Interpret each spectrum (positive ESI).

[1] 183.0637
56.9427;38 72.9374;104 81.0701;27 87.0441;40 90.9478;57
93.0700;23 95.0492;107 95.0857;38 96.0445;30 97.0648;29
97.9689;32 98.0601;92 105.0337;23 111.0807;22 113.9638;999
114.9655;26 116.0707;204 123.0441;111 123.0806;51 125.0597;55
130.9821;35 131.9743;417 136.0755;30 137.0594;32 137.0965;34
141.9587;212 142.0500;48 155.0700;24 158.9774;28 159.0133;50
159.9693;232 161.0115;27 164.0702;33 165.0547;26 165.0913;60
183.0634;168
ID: Tentative composition C7H12NaO4+. Another ion of the same compound would help confirm this. Some main peaks are unassigned, so the spectrum may be mixed. Retention time: 27 s.

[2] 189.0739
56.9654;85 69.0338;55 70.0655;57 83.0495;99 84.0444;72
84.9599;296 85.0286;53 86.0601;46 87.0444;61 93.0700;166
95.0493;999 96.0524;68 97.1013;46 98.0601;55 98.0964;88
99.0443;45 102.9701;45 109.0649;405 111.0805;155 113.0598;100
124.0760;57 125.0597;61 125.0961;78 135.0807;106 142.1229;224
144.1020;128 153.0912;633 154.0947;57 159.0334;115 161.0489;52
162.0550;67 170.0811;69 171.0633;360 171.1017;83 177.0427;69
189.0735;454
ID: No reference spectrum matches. No confident formula. Mass differences fit H2O to 171.0633. Fragments with one fitting formula: 124.0760 C7H10NO+, 113.0598 C6H9O2+, 111.0805 C7H11O+, 109.0649 C7H9O+, 98.0601 C5H8NO+, 95.0493 C6H7O+, 84.0444 C4H6NO+, 70.0655 C4H8N+. Retention time: 27 s.

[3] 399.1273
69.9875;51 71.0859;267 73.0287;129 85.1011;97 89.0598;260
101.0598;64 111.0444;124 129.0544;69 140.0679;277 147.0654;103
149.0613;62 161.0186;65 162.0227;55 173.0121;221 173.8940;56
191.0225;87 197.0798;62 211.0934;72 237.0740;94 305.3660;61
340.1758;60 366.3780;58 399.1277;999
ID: C16H24NaO10+; most likely C16H24O10 as [M+Na]+. No structure assigned. This scan alone may not settle the call. Retention time: 28 s.
Fragment ions: 71.0859 = C5H11+; 73.0287 = C3H5O2+; 85.1011 = C6H13+; 89.0598 = C4H9O2+; 101.0598 = C5H9O2+; 111.0444 = C6H7O2+; 129.0544 = C6H9O3+; 147.0654 = C6H11O4+; 211.0934 = C9H16NaO4+; 237.0740 = C10H14NaO5+; 399.1277 = precursor
Ranked candidates for C16H24O10 [M+Na]+: loganic acid, CC1C(O)CC2C(C(=O)O)=COC(OC3OC(CO)C(O)C(O)C3O)C21, p=17%; other, p=83%

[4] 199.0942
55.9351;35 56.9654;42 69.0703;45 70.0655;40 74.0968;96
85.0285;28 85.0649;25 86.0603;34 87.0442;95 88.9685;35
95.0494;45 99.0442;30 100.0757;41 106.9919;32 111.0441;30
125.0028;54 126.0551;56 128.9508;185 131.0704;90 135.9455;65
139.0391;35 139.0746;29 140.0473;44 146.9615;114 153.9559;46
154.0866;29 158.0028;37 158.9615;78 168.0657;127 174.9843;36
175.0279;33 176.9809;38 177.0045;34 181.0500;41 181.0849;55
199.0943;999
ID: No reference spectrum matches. No confident formula. Mass differences fit H2O to 181.0849. Fragments with one fitting formula: 168.0657 C8H10NO3+, 154.0866 C8H12NO2+, 139.0391 C7H7O3+, 131.0704 C6H11O3+, 126.0551 C6H8NO2+, 87.0442 C4H7O2+, 85.0649 C5H9O+, 70.0655 C4H8N+, 69.0703 C5H9+. Often a marker: 70.0655 (proline immonium); isomers are possible. Retention time: 28 s.

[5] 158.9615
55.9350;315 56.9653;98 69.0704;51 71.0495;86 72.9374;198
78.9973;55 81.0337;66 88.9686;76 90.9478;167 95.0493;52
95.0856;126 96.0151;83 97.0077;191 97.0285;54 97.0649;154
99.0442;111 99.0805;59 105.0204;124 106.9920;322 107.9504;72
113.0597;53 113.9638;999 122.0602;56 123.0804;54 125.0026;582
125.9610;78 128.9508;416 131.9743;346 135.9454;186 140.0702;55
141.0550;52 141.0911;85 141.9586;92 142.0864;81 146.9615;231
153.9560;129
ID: Likely inorganic or metal-containing ion. Retention time: 28 s.

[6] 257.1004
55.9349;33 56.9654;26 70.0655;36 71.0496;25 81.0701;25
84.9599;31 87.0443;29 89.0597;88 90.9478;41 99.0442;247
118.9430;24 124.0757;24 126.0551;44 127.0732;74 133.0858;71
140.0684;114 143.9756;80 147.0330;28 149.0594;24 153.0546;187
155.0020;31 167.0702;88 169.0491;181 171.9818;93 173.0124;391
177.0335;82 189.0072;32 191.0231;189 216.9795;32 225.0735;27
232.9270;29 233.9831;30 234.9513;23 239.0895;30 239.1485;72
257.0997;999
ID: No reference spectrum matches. No confident formula. Fragments with one fitting formula: 126.0551 C6H8NO2+, 124.0757 C7H10NO+, 99.0442 C5H7O2+, 89.0597 C4H9O2+, 87.0443 C4H7O2+, 81.0701 C6H9+, 71.0496 C4H7O+, 70.0655 C4H8N+. Often a marker: 89.0597 (polyethylene glycol unit); isomers are possible. Retention time: 28 s.

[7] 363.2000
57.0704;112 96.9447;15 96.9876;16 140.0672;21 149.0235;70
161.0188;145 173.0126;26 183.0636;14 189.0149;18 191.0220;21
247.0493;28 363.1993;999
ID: Tentatively prolylprolyllysine, NCCCCC(NC(=O)C1CCCN1C(=O)C1CCCN1)C(=O)O or a related isomer (C16H28N4O4, [M+Na]+). Likely class: Polypeptides. Another ion of the same compound would help confirm this. Retention time: 28 s.
Fragment ions: 57.0704 = C4H9+; 149.0235 = C8H5O3+; 161.0188 = C5H4N3NaO2+•; 363.1993 = precursor

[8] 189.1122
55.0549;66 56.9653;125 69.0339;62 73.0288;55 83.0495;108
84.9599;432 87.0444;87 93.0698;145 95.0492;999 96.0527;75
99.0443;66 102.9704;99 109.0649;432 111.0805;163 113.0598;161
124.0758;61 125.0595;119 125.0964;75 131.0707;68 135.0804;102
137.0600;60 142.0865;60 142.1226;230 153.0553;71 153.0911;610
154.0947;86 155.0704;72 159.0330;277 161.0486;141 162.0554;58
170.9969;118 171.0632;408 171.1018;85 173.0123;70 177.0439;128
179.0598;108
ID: C9H17O4+; most likely C9H16O4 as [M+H]+. No structure assigned. Retention time: 29 s.
Fragment ions: 55.0549 = C4H7+; 69.0339 = C4H5O+; 73.0288 = C3H5O2+; 83.0495 = C5H7O+; 87.0444 = C4H7O2+; 93.0698 = C7H9+ (loss of C2H8O4); 95.0492 = C6H7O+ (loss of C3H10O3); 99.0443 = C5H7O2+ (loss of C4H10O2); 109.0649 = C7H9O+ (loss of C2H8O3); 111.0805 = C7H11O+ (loss of C2H6O3); 113.0598 = C6H9O2+ (loss of C3H8O2); 125.0595 = C7H9O2+ (loss of C2H8O2); 125.0964 = C8H13O+ (loss of CH2O2 + H2O); 131.0707 = C6H11O3+ (loss of C3H6O); 135.0804 = C9H11O+ (loss of 3 H2O); 137.0600 = C8H9O2+ (loss of CH8O2); 153.0911 = C9H13O2+ (loss of 2 H2O); 155.0704 = C8H11O3+ (loss of CH6O); 171.1018 = C9H15O3+ (loss of H2O)

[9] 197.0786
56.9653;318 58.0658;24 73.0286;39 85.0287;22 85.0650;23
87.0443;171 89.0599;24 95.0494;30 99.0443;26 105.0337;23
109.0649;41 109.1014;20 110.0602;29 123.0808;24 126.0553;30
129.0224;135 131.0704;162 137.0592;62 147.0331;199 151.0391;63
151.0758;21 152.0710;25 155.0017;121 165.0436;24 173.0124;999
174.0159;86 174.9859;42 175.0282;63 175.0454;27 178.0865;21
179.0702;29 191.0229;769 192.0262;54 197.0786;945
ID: Tentative composition C8H14NaO4+. This scan alone may not settle the call. Some main peaks are unassigned, so the spectrum may be mixed. Retention time: 29 s.

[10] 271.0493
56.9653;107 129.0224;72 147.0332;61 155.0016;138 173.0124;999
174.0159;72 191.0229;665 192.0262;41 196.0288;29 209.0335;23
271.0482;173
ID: Likely metal adduct ion. Retention time: 30 s.

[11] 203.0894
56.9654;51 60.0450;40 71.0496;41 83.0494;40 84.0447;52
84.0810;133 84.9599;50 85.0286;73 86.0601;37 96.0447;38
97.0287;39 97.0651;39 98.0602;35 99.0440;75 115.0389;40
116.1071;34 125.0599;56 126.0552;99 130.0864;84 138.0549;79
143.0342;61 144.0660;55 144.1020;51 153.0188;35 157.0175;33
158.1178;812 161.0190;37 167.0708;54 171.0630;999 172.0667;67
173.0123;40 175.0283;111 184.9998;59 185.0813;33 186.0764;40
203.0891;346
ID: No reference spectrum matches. No confident formula. Mass differences fit CH4O to 171.0630. Fragments with one fitting formula: 144.0660 C6H10NO3+, 130.0864 C6H12NO2+, 126.0552 C6H8NO2+, 99.0440 C5H7O2+, 84.0810 C5H10N+, 84.0447 C4H6NO+. Retention time: 30 s.

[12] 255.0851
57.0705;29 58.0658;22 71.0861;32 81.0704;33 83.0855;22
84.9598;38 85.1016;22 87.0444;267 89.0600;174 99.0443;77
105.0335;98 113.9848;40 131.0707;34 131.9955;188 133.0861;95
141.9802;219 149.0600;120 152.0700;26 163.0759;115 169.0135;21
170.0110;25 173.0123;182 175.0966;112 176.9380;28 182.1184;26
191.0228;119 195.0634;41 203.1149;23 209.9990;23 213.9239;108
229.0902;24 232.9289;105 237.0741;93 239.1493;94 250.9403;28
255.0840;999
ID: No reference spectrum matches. Candidate ion formulas, none certain: C6H16N4O5P+ (score 0.58, explains 66%). If right, neutral C6H15N4O5P, [M+H]+. Assuming C6H16N4O5P+: peaks explained: 237.0741 C6H14N4O4P+, 195.0634 C4H12N4O3P+, 191.0228 C5H8N2O4P+, 89.0600 C4H9O2+, 87.0444 C4H7O2+, 58.0658 C3H8N+, 57.0705 C4H9+. Mass differences fit H2O to 237.0741, C2H4O2 to 195.0634. Retention time: 30 s.

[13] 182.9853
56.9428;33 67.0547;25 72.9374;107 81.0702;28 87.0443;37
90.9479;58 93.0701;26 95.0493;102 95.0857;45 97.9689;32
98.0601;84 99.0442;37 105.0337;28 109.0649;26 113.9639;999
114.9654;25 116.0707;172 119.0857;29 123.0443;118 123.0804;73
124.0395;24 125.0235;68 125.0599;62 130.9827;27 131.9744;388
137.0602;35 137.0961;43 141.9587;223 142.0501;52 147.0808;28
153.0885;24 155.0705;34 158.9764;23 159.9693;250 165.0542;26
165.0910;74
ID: Reads as iron adduct ion (FeC5H7N2O2+). This scan alone may not settle the call. Retention time: 31 s.

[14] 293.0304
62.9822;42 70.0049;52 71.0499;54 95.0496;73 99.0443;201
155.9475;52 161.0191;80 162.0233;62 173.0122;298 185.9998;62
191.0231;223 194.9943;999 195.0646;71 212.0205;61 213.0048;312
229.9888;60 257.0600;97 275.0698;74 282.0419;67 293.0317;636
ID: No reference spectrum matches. No confident formula. Fragments with one fitting formula: 71.0499 C4H7O+. Retention time: 31 s.

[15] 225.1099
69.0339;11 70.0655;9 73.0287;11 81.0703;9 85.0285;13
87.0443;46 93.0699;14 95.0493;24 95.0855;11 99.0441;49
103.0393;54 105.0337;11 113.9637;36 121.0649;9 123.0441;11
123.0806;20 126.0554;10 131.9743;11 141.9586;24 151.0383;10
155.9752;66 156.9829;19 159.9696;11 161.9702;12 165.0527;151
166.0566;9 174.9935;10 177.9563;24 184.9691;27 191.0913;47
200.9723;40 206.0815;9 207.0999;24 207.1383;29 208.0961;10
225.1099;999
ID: C10H18NaO4+; most likely C10H18O4 as [M+Na]+. No structure assigned. Retention time: 31 s.
Fragment ions: 69.0339 = C4H5O+; 73.0287 = C3H5O2+; 81.0703 = C6H9+; 85.0285 = C4H5O2+; 87.0443 = C4H7O2+; 93.0699 = C7H9+; 95.0493 = C6H7O+; 95.0855 = C7H11+; 99.0441 = C5H7O2+; 103.0393 = C4H7O3+; 105.0337 = C7H5O+; 121.0649 = C8H9O+; 123.0441 = C7H7O2+; 123.0806 = C8H11O+; 165.0527 = C7H10NaO3+ (loss of C3H8O); 207.0999 = C10H16NaO3+ (loss of H2O); 225.1099 = precursor

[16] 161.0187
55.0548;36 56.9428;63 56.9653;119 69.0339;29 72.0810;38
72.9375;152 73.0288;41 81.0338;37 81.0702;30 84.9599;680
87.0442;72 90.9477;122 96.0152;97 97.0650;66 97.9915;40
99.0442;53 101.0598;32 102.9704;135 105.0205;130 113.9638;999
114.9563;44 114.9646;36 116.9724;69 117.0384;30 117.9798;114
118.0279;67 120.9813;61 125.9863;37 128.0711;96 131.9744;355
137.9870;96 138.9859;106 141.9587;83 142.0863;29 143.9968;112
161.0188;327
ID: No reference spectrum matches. No confident formula. Retention time: 32 s.

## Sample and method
Species: Homo sapiens
Acquired on: Q Exactive
Study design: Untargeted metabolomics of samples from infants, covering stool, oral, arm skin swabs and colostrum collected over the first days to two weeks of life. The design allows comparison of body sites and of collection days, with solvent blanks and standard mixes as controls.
Material: oral cavity swab
Time: day 0
Extract: ethanol-water (9:1)
Method: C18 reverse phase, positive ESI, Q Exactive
Tags: SEED, untargeted metabolomics, fecal
MassIVE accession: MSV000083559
